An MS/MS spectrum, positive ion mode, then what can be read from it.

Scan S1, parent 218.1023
60.045 16 C2H6NO+
72.081 11 C4H10N+
81.034 9 C5H5O+
86.060 32 C4H8NO+
87.044 36 C4H7O2+
97.065 8 C6H9O+
99.044 10 C5H7O2+
100.076 100 C5H10NO+
101.060 16 C5H9O2+
112.076 10 C6H10NO+
119.061 22
121.065 11 C8H9O+
125.060 9 C7H9O2+
132.102 15 C6H14NO2+
139.076 13 C8H11O2+
154.086 79 C8H12NO2+
154.942 28
155.071 12 C8H11O3+
167.071 14
172.097 17 C8H14NO3+
172.944 18
172.952 40
182.082 40 C9H12NO3+
183.102 9
185.081 33
196.933 9
200.092 38 C9H14NO4+
218.102 13 C9H16NO5+ (precursor)
ID: C9H16NO5+; most likely C9H15NO5 as [M+H]+. No structure assigned. tR 40 s.

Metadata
Sample origin: Homo sapiens
Mass spectrometer: Q Exactive
Study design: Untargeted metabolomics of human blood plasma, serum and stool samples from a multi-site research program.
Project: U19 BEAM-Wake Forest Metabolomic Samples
Tags: Serum, Plasma, Fecal
